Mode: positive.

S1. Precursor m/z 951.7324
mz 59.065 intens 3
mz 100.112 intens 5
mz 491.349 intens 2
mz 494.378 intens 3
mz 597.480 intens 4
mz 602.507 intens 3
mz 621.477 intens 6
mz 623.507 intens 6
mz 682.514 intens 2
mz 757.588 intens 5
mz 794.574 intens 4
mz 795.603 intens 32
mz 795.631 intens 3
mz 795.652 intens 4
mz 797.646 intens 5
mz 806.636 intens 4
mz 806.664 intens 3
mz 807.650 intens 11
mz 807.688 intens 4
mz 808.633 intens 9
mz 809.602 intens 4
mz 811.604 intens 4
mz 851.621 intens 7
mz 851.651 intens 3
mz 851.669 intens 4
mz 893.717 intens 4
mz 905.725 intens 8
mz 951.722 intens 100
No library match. Formula: undetermined. Neutral losses: CH2O2 to 905.725. Fragments with one fitting formula: 100.112 C6H14N+. Eluted at 9.8 min.

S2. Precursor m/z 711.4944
mz 59.062 intens 5
mz 488.483 intens 2
mz 528.472 intens 27
mz 652.469 intens 48 "C41H64O6+•"
mz 711.498 intens 100 "C42H67N2O7+ precursor"
Tentative composition C42H67N2O7+. Another ion of the same compound would help confirm this. Confidence 0.63. Eluted at 5.5 min.

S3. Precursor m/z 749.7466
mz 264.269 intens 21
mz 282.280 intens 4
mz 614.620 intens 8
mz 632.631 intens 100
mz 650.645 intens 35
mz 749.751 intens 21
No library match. Tentative formulas, best first: C48H97N2O3+, score 0.09. Eluted at 9.0 min.

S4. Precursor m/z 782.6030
mz 184.073 intens 100 "C5H15NO4P+"
mz 723.493 intens 4
mz 760.582 intens 48
mz 761.588 intens 36
Tentative composition C45H85NO7P+. Confidence 0.90. Eluted at 7.0 min.

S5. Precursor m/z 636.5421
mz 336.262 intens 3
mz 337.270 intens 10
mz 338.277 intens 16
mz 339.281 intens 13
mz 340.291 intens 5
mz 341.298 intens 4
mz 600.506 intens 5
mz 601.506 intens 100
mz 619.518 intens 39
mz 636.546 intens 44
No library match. Formula: undetermined. Neutral losses: NH3 to 619.518, H2O + NH3 to 601.506. Eluted at 7.4 min.

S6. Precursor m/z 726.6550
mz 59.061 intens 4
mz 195.039 intens 4
mz 314.205 intens 1
mz 453.395 intens 23 "C28H53O4+"
mz 467.405 intens 20
mz 481.418 intens 38
mz 495.442 intens 30 "C31H59O4+"
mz 509.455 intens 25 "C32H61O4+"
mz 509.476 intens 3
mz 579.527 intens 8
mz 611.546 intens 2
mz 726.661 intens 100 "C44H88NO6+ precursor"
Tentative composition C44H88NO6+. A better scan would help confirm this. Confidence 0.62. Eluted at 9.6 min.

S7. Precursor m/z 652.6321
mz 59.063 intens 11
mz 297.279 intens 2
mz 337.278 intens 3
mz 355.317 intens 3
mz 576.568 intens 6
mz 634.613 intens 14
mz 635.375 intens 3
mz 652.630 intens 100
Likely inorganic or metal-containing ion. Confidence 0.80. Eluted at 8.0 min.

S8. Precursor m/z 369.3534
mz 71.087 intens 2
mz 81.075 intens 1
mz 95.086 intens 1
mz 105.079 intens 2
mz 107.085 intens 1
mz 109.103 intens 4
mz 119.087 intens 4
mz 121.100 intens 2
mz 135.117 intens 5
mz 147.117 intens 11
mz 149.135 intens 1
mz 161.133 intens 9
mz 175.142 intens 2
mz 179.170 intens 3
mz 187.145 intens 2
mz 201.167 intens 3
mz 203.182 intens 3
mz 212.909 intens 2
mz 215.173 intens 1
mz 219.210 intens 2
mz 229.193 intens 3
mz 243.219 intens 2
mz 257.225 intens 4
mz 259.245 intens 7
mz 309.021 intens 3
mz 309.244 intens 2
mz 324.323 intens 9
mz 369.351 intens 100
Tentative composition C27H45+. Eluted at 8.9 min.

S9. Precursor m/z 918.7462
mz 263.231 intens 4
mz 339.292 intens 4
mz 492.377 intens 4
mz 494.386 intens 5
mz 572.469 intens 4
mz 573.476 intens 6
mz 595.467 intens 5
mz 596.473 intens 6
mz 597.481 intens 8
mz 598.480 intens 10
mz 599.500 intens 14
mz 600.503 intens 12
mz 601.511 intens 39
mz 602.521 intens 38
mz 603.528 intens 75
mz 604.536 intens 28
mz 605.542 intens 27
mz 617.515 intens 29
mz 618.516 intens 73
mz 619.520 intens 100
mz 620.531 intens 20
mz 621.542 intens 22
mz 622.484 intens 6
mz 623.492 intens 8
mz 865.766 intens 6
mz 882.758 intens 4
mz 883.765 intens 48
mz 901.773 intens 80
Composition C59H98NO6+; not identified further. The selected precursor is its M+2 isotope peak. Eluted at 9.7 min.

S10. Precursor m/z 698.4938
mz 119.086 intens 16 "C9H11+"
mz 547.397 intens 10 "C33H55O6+"
mz 557.482 intens 4
mz 557.503 intens 3
mz 681.473 intens 100 "C42H65O7+ (NH3 lost)"
mz 698.503 intens 38 "C42H68NO7+ precursor"
Tentative composition C42H68NO7+. Confidence 0.58. Eluted at 6.2 min.
Possible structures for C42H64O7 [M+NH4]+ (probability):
  14% CCCCCCCCCCCCCCCCCC(=O)OCC(O)C1OC(c2ccc(C)c(C)c2)OC2COC(c3ccc(C)c(C)c3)OC21
  86% something else

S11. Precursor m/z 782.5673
mz 59.062 intens 1
mz 184.073 intens 14 "C5H15NO4P+"
mz 599.495 intens 1
mz 723.491 intens 2
mz 780.075 intens 1
mz 782.567 intens 100 "C44H81NO8P+ precursor"
C44H81NO8P+; most likely C44H80NO8P as [M+H]+. No structure assigned. Likely class: Glycerophospholipids. Confidence 0.81. Eluted at 8.4 min.

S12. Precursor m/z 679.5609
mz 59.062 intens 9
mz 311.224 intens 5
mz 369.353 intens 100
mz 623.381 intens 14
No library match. Tentative formulas, best first: C38H80O7P+, score 0.16. Eluted at 8.8 min.

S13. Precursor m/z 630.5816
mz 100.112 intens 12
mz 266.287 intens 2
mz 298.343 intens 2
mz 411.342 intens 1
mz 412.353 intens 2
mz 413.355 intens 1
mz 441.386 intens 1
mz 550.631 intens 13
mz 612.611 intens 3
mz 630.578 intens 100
Tentative composition C39H77NNaO3+. Another ion of the same compound would help confirm this. Eluted at 8.3 min.

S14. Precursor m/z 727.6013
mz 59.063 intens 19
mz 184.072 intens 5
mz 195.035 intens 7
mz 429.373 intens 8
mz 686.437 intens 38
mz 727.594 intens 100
Tentative composition C45H79N2O5+. Another ion of the same compound would help confirm this. Eluted at 7.8 min.

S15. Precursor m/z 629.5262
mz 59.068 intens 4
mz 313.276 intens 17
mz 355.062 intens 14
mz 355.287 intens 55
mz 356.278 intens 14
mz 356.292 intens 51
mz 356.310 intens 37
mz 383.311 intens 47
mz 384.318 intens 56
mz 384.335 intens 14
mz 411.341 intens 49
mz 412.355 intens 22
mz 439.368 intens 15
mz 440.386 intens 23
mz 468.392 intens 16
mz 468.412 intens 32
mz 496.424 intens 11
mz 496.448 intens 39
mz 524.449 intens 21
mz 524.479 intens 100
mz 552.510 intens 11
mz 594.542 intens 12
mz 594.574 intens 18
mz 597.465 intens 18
Composition C39H74KO3+; not identified further. Another ion of the same compound would help confirm this. Eluted at 8.4 min.

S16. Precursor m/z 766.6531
mz 184.076 intens 3 "C12H10NO+"
mz 265.254 intens 2
mz 467.372 intens 24 "C28H51O5+"
mz 493.389 intens 45 "C30H53O5+"
mz 577.517 intens 32 "C37H69O4+"
mz 766.652 intens 100 "C46H88NO7+ precursor"
Tentative composition C46H88NO7+. Eluted at 8.5 min.

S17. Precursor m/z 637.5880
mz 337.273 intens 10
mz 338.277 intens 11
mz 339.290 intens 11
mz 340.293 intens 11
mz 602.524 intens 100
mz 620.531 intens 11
Tentative composition C39H77N2O4+. Some main peaks are unassigned, so the spectrum may be mixed. Eluted at 7.8 min.

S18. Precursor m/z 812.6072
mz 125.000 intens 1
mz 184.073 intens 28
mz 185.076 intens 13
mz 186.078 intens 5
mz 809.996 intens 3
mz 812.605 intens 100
Probably PC 38:4, C46H84NO8P, as [M+H]+. The selected precursor is its M+2 isotope peak. Confidence 0.79. Eluted at 7.0 min.

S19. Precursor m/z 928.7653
mz 184.075 intens 7 "C12H10NO+"
mz 253.091 intens 7 "C9H17O8+"
mz 293.209 intens 13
mz 575.508 intens 9
mz 577.523 intens 6
mz 601.514 intens 43
mz 627.448 intens 3
mz 629.478 intens 100 "C39H65O6+"
mz 631.490 intens 68
mz 655.508 intens 4
mz 734.658 intens 8
mz 761.439 intens 3
mz 761.486 intens 3
mz 784.610 intens 17 "C48H82NO7+"
mz 798.650 intens 3
mz 816.650 intens 17 "C50H88O8+•"
mz 831.507 intens 4
mz 835.492 intens 6
mz 869.594 intens 7
mz 869.627 intens 3
mz 870.701 intens 14 "C54H94O8+•"
mz 893.646 intens 5
mz 893.684 intens 10
mz 893.725 intens 16 "C57H97O7+ (H2O + NH3 lost)"
mz 911.706 intens 10
mz 911.744 intens 10
Tentative composition C57H102NO8+. Likely class: Glycerolipids. Confidence 0.56. Eluted at 8.9 min.

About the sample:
Organism or sample type: Homo sapiens
Material: serum
Time: 3 months
Method: positive mode
Clinical group: stopped therapy within 6 months due to arthralgia
Treatment: aromatase inhibitor therapy
Dataset: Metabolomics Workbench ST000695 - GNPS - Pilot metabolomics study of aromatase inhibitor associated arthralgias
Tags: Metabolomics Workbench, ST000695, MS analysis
